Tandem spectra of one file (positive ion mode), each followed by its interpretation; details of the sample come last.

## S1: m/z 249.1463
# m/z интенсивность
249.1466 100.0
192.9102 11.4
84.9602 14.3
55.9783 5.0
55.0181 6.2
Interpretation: Tentative composition C13H22NaO3+. This ion alone may not settle the call. Retention 234 s.

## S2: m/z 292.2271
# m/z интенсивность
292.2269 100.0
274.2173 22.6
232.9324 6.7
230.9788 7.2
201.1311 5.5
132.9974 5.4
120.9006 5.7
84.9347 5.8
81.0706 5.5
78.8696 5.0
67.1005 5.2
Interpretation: Tentative composition C18H30NO2+. Retention 239 s.

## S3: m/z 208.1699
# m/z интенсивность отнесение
184.9696 16.4
180.1749 100.0 C12H22N+ (CO lost)
149.0602 30.7
143.9971 28.1
138.1280 23.3 C9H16N+ (C4H6O lost)
124.1124 42.9 C8H14N+ (C5H8O lost)
121.1015 24.7 C9H13+ (C4H9NO lost)
110.0967 34.7 C7H12N+ (C6H10O lost)
107.0859 49.9 C8H11+
96.0809 29.0 C6H10N+
95.0857 37.6 C7H11+
93.0701 41.8 C7H9+
84.9600 86.1
84.0810 21.2 C5H10N+
82.0656 17.8 C5H8N+
81.0702 55.0 C6H9+
79.0546 40.5 C6H7+
71.0861 18.8 C5H11+
69.0703 19.1 C5H9+
67.0547 32.0 C5H7+
57.0705 29.0 C4H9+
55.0549 24.0 C4H7+
Interpretation: Tentative composition C13H22NO+. Confidence 0.58. Retention 259 s.
Ranked candidates for C13H23NO2 [M+H-H2O]+: 12% 12-cyanododecanoic acid, N#CCCCCCCCCCCCC(=O)O | 88% not listed

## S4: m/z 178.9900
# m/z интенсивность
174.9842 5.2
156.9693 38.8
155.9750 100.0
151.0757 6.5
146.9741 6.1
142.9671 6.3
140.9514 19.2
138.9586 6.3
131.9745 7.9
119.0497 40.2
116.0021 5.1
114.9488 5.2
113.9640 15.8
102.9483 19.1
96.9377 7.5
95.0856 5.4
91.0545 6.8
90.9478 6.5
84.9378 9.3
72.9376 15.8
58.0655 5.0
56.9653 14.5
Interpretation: Likely inorganic or metal-containing ion. Confidence 0.80. Retention 308 s.

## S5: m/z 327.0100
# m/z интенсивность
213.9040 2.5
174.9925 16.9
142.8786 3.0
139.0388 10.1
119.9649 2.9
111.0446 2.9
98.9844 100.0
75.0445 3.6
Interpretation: Tentative composition C9H19Cl3O4P+. Confidence 0.80. Retention 316 s.
Ranked candidates for C9H18Cl3O4P [M+H]+: 37% Tris(2-chloropropyl) phosphate, CC(Cl)COP(=O)(OCC(C)Cl)OCC(C)Cl | 17% Tris(1-chloro-2-propyl)phosphate, CC(CCl)OP(=O)(OC(C)CCl)OC(C)CCl | 6% bis(1-chloropropan-2-yl) 2-chloropropyl phosphate, CC(Cl)COP(=O)(OC(C)CCl)OC(C)CCl | 4% 1-chloropropan-2-yl bis(2-chloropropyl) phosphate, CC(Cl)COP(=O)(OCC(C)Cl)OC(C)CCl | 4% Tris(3-chloropropyl) phosphate, O=P(OCCCCl)(OCCCCl)OCCCCl | 32% not listed

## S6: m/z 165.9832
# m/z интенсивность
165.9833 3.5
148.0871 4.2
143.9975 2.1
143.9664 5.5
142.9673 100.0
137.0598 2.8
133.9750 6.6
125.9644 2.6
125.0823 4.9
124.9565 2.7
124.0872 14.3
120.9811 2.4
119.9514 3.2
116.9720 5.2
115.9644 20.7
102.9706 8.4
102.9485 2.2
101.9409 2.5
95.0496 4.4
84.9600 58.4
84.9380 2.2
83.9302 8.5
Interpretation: Likely inorganic or metal-containing ion. Confidence 0.80. Retention 335 s.

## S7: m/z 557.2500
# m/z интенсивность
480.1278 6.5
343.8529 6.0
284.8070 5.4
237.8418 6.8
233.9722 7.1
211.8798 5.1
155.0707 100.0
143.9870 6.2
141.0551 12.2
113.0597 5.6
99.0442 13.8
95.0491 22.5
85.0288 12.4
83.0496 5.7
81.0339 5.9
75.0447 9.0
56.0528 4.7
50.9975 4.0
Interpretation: Small ions: 155.0707 C8H11O3+, 141.0551 C7H9O3+, 113.0597 C6H9O2+, 99.0442 C5H7O2+, 95.0491 C6H7O+, 85.0288 C4H5O2+, 83.0496 C5H7O+, 81.0339 C5H5O+, 75.0447 C3H7O2+. Formula candidates: C29H37N2O9+, score 0.36. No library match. Retention 345 s.

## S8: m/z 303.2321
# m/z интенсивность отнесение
303.2322 100.0 precursor
286.1434 5.9
285.2223 6.0 C20H29O+ (H2O lost)
256.8849 6.9
163.1131 20.9 C11H15O+
161.1328 12.8 C12H17+
110.8815 6.0
84.9601 9.4
63.9166 4.9
Interpretation: Tentative composition C20H31O2+. Confidence 0.68. Retention 362 s.

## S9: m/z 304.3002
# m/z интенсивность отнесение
304.3000 100.0 precursor
268.0833 5.3
249.9225 5.0
229.2364 5.3
212.2380 27.4 C14H30N+ (C7H8 lost)
172.8122 5.3
164.9505 5.4
91.0545 46.7 C7H7+
90.9770 12.6
73.9249 4.3
73.9164 4.5
58.0657 24.8 C3H8N+
Interpretation: Benzododecinium, CCCCCCCCCCCC[N+](C)(C)Cc1ccccc1 or a close isomer (C21H38N, [M]+). Likely class: Benzene and substituted derivatives. A better scan would help confirm this. Confidence 0.92. Retention 376 s.
Ranked candidates for C21H38N [M]+: 92% Benzododecinium, CCCCCCCCCCCC[N+](C)(C)Cc1ccccc1 | 8% not listed

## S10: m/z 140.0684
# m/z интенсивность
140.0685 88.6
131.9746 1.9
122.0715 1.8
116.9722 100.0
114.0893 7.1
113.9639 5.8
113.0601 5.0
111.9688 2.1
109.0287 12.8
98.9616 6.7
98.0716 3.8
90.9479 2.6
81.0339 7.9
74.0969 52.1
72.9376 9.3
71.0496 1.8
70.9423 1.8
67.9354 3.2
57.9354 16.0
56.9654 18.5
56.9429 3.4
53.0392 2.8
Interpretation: No confident formula. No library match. Retention 390 s.

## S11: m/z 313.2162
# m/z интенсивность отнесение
313.2158 17.5 precursor
281.1894 5.7
278.1256 3.9
266.9112 6.7
254.1985 7.7
253.1953 100.0 C19H25+ (C2H4O2 lost)
248.9019 19.3
211.1486 22.6 C16H19+
197.1320 5.5 C15H17+
192.9107 5.9
173.1326 4.7 C13H17+
159.1177 7.5 C12H15+
155.0860 3.8
95.0855 3.4
84.9597 5.6
73.0834 2.9
64.9326 2.8
57.0405 2.7
Interpretation: Tentative composition C21H29O2+. A better scan would help confirm this. Confidence 0.81. Retention 399 s.
Ranked candidates for C21H30O3 [M+H-H2O]+: 34% COC(=O)C1(C)CCCC2(C)c3ccc(C(C)C)cc3C(O)CC12 | 66% not listed

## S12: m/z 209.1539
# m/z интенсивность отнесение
209.1546 51.2 precursor
191.1434 34.4 C13H19O+ (H2O lost)
185.9976 12.7
174.1366 9.4
173.1331 74.1 C13H17+ (2 H2O lost)
163.1487 12.7 C12H19+ (CH2O2 lost)
149.1330 23.6 C11H17+ (C2H4O2 lost)
147.1174 9.5 C11H15+ (C2H6O2 lost)
135.9704 32.4
135.0798 8.0 C9H11O+ (C4H10O lost)
131.0856 22.4 C10H11+ (C3H10O2 lost)
121.1014 8.9 C9H13+ (C4H8O2 lost)
117.9598 100.0
109.1015 9.5 C8H13+
107.0859 44.6 C8H11+
97.0650 7.5 C6H9O+
95.0857 97.7 C7H11+
93.0701 32.6 C7H9+
83.0857 7.8 C6H11+
81.0703 97.6 C6H9+
79.0548 11.8 C6H7+
67.0547 40.1 C5H7+
Interpretation: Composition C13H21O2+; not identified further. Confidence 1.00. Retention 491 s.

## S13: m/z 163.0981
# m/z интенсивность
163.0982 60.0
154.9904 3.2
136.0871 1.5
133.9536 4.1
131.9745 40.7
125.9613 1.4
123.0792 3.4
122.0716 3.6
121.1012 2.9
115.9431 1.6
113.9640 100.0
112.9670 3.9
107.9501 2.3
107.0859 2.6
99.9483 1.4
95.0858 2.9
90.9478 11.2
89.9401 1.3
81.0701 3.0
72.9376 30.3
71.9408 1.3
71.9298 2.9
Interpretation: Tentative composition C8H11N4+. This spectrum alone may not be enough to confirm it. Much of the strong signal is not assigned to this ion. Retention 499 s.

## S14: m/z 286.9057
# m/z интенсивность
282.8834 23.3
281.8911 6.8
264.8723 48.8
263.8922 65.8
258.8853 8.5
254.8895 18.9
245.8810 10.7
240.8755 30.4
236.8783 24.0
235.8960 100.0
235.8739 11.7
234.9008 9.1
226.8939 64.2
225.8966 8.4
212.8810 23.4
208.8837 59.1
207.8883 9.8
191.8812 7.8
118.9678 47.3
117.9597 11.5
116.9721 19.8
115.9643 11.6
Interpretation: Likely inorganic or metal-containing ion. Confidence 0.80. Retention 713 s.

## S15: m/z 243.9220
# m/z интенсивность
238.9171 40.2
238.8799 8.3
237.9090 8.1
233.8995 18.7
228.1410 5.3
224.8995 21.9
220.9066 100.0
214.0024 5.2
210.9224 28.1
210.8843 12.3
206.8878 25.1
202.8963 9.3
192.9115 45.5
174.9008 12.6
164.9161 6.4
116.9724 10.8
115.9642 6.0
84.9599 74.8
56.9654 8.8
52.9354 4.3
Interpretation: Likely inorganic or metal-containing ion. Confidence 0.80. Retention 719 s.

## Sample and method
Species: Homo sapiens
Instrument: Q Exactive
Time: waking
Extract: 80% methanol
Material: saliva
Title: SEED - Saliva Dataset
